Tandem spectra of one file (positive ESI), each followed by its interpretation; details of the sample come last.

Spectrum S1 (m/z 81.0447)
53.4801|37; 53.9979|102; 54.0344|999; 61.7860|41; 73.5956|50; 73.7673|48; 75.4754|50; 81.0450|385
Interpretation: Ion C4H5N2+, likely [M+H]+ of C4H4N2; structure open. Estimated probability 0.88. RT 1811 s. CE 53.
Fragment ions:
  81.0450: C4H5N2+ precursor
  54.0344: C3H4N+
Chance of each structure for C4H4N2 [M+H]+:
  Pyrimidine, c1cncnc1 (29%)
  Pyridazine, c1ccnnc1 (7%)
  Pyrazine, c1cnccn1 (7%)
  not listed (57%)

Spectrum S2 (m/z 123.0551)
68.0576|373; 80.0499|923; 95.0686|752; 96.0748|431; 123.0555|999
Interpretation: Tentatively Nicotinamide, NC(=O)c1cccnc1 or a related isomer (C6H6N2O, [M+H]+). The spectrum may be mixed. RT 1808 s. CE 53.

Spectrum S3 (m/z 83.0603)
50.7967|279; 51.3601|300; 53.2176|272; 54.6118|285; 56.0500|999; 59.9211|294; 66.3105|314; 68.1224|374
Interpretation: Composition C4H7N2+; not identified further. A better scan would help confirm this. Much of the strong signal is not assigned to this ion. RT 1807 s. CE 53.

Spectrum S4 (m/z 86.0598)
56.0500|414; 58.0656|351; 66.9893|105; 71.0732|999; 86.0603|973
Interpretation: Ion C4H8NO+, likely [M+H]+ of C4H7NO; structure open. The spectrum may be mixed. RT 1808 s. CE 53.

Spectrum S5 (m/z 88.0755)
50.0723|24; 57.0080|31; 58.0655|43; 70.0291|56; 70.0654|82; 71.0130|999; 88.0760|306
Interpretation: Composition C4H10NO+; not identified further. A better scan would help confirm this. Much of the strong signal is not assigned to this ion. The spectrum may be mixed. RT 1808 s. CE 53.

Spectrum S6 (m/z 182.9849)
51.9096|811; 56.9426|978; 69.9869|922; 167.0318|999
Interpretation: Reads as inorganic or metal-containing ion. Estimated probability 0.65. RT 1804 s. CE 53.

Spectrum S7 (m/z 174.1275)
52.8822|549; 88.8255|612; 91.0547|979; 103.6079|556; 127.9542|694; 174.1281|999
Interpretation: Composition C12H16N+; not identified further. A better scan would help confirm this. Much of the strong signal is not assigned to this ion. RT 1808 s. CE 53.

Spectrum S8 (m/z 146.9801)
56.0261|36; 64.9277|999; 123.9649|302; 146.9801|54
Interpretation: Reads as inorganic or metal-containing ion. A better scan would help confirm this. Estimated probability 0.78. RT 1807 s. CE 53.

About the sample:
Sample origin: Rattus norvegicus
Acquired on: Thermo Q Exactive Orbitrap
Run details: material: serum; treatment: fluoxetine; health: control (group housed); time: 3 weeks treatment; dose: 15 mg/kg/day; chromatography: HILIC; SeQuant ZIC-HILIC (150 x 2.1mm,5um)
Title: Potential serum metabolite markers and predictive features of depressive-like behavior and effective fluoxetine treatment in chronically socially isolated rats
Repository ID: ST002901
